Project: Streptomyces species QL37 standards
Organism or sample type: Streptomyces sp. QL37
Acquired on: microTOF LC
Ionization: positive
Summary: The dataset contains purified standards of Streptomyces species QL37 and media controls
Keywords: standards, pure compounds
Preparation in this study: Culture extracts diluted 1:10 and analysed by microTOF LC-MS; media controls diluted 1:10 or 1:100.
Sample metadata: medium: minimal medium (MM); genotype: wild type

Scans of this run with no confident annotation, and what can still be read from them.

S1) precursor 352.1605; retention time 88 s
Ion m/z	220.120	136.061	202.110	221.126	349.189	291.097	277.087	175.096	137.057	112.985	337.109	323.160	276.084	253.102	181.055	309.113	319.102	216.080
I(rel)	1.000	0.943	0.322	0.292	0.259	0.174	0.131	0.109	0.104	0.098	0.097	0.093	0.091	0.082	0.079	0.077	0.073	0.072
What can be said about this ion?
Tentatively N-2-Hydroxycyclopentyladenosine, OCC1OC(n2cnc3c(NC4CCCC4O)ncnc32)C(O)C1O or a related isomer (C15H21N5O5, [M+H]+).
Fragment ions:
112.985: C4HO4+
137.057: C3H9N2O4+
175.096: C8H15O4+
220.120: C10H14N5O+
291.097: C14H15N2O5+ (CH7N3 lost)
Chance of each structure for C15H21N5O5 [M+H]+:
N-2-Hydroxycyclopentyladenosine, OCC1OC(n2cnc3c(NC4CCCC4O)ncnc32)C(O)C1O, p=0.23
something else, p=0.77

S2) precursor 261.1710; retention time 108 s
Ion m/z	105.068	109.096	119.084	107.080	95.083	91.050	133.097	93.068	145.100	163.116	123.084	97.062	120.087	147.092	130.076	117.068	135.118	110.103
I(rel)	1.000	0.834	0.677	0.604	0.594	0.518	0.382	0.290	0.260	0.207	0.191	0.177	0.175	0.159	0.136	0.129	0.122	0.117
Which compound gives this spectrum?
Small ions: 135.118 C10H15+. No formula scored well. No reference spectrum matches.

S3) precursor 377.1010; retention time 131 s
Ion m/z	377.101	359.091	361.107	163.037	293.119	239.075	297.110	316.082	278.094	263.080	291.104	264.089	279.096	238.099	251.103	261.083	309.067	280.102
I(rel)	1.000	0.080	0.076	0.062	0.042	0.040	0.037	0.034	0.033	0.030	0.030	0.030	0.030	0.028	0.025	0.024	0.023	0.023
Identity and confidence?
The ion is C20H18NaO6+. This ion alone may not settle the call.

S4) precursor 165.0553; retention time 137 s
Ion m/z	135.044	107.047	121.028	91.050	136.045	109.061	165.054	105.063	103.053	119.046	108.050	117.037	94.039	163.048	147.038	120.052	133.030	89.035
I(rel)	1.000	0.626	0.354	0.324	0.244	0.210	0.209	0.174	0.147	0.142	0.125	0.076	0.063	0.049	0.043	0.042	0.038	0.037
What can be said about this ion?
Tentative composition C9H9O3+. A better scan would help confirm this.

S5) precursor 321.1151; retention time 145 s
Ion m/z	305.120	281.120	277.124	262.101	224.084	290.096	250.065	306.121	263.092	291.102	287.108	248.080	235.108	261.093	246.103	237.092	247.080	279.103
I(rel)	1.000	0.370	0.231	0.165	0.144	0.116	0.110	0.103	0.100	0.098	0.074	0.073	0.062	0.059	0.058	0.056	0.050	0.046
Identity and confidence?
Tentative composition C20H17O4+. A better scan would help confirm this.

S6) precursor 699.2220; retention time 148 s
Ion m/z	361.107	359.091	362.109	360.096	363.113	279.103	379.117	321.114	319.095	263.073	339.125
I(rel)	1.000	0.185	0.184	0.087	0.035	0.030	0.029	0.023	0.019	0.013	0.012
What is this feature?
Formula candidates: C31H39O18+ (100% of fragment height). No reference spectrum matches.

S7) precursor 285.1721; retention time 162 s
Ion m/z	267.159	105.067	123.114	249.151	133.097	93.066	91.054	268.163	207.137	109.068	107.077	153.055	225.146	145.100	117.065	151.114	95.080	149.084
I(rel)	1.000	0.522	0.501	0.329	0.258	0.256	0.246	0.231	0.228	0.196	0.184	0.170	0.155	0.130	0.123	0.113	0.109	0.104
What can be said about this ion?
Likely formula C15H24O5 ([M+H]+, ion C15H25O5+). Some main peaks are unassigned, so the spectrum may be mixed.

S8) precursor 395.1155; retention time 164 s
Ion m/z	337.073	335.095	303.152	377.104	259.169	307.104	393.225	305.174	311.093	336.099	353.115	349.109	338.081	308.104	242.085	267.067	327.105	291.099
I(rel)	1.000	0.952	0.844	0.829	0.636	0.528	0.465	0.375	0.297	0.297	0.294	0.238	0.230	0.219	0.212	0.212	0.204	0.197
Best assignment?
Tentative composition C22H19O7+.
